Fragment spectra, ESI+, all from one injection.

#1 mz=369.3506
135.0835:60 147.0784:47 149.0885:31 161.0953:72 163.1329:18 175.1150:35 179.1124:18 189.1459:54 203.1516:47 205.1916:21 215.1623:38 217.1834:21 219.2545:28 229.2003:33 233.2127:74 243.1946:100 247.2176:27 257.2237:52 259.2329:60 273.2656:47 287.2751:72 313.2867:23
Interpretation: Ion formula C27H45+; adduct and structure open. This scan alone may not settle the call. Much of the strong signal is not assigned to this ion. It comes off at 27.6 min.

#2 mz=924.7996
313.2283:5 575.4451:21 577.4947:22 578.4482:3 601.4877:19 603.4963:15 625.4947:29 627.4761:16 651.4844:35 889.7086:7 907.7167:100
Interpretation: Best ion formula, uncertain: C59H106NO6+. Much of the strong signal is not assigned to this ion. It comes off at 27.5 min.

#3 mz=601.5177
93.0698:9[C7H9+] 95.0854:38[C7H11+] 97.1011:12[C7H13+] 107.0856:9[C8H11+] 109.1013:25[C8H13+] 111.1170:6[C8H15+] 121.1013:21[C9H13+] 123.1171:16[C9H15+] 133.1015:6[C10H13+] 135.1172:20[C10H15+] 137.1328:8[C10H17+] 147.1172:5[C11H15+] 149.1328:12[C11H17+] 161.1328:6[C12H17+] 163.1485:8[C12H19+] 175.1484:5[C13H19+] 245.2269:6[C18H29+] 247.2426:7[C18H31+] 263.2375:19[C18H31O+] 265.2530:15[C18H33O+] 545.4944:7[C36H65O3+ (loss of C3H4O)] 601.5203:100[C39H69O4+ (precursor)]
Interpretation: Best ion formula, uncertain: C39H69O4+. (p = 0.85). It comes off at 27.7 min.

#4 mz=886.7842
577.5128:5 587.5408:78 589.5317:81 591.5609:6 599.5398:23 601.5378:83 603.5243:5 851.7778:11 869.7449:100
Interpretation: Ion formula C56H104NO6+; adduct and structure open. This scan alone may not settle the call. It comes off at 27.4 min.

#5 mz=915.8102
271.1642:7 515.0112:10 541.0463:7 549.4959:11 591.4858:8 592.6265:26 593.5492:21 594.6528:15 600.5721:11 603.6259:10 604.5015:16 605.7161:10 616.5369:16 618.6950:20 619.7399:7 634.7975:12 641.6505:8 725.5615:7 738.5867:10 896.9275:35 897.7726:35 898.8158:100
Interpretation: Best ion formula, uncertain: C57H107N2O6+. Another ion of the same compound would help confirm this. It comes off at 27.7 min.

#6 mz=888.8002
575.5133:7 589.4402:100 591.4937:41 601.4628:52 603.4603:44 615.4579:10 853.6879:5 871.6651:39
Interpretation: Best ion formula, uncertain: C56H106NO6+. Much of the strong signal is not assigned to this ion. It comes off at 27.9 min.

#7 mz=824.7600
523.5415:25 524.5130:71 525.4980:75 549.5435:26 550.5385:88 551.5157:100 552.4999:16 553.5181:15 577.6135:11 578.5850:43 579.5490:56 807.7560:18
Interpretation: Best ion formula, uncertain: C51H100NO6+. What was isolated is the M+2 isotope of that ion. It comes off at 27.6 min.

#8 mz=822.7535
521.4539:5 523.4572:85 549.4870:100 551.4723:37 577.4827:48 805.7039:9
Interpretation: Likely formula C51H96O6 ([M+NH4]+, ion C51H100NO6+). It comes off at 27.8 min.

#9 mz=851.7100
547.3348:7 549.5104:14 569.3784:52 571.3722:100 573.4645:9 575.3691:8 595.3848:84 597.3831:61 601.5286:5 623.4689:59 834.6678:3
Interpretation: Best ion formula, uncertain: C53H96NaO6+. This scan alone may not settle the call. It comes off at 27.2 min.

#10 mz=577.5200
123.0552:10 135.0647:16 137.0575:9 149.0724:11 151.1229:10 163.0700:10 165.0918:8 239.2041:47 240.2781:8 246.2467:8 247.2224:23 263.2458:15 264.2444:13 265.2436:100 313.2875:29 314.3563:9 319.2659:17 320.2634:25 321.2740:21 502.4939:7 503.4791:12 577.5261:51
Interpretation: Low-mass fragments fit 151.1229 C9H15N2+, 123.0552 C6H7N2O+. It comes off at 27.7 min.

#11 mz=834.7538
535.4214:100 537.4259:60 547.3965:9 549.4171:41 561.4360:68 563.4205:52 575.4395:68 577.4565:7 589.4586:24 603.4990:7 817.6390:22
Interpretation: Best ion formula, uncertain: C52H100NO6+. Much of the strong signal is not assigned to this ion. It comes off at 27.4 min.

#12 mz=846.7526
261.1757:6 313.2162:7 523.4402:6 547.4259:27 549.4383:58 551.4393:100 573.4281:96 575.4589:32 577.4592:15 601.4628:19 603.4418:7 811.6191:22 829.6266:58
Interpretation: Ion formula C53H100NO6+; adduct and structure open. This scan alone may not settle the call. Much of the strong signal is not assigned to this ion. It comes off at 27.4 min.

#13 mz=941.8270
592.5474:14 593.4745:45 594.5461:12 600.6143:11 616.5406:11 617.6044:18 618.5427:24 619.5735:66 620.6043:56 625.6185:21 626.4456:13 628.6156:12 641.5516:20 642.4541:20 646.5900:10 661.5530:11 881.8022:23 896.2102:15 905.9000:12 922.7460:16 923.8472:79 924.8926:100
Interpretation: Best ion formula, uncertain: C59H109N2O6+. Another ion of the same compound would help confirm this. It comes off at 27.8 min.

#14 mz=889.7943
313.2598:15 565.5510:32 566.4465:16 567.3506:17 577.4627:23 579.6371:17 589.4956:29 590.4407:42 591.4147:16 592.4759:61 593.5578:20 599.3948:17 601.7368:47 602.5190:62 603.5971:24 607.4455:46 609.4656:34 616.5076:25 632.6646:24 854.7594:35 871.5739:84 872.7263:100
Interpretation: Best ion formula, uncertain: C55H105N2O6+. Another ion of the same compound would help confirm this. It comes off at 27.7 min.

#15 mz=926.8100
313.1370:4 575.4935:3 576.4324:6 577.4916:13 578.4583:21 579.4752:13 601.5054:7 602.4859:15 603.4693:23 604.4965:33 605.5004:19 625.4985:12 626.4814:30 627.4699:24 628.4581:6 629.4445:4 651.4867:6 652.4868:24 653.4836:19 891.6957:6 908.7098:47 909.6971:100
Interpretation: Best ion formula, uncertain: C59H106NO6+. What was isolated is the M+2 isotope of that ion. It comes off at 27.5 min.

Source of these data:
Organism or sample type: Homo sapiens
Acquired on: LTQ Velos ETD
This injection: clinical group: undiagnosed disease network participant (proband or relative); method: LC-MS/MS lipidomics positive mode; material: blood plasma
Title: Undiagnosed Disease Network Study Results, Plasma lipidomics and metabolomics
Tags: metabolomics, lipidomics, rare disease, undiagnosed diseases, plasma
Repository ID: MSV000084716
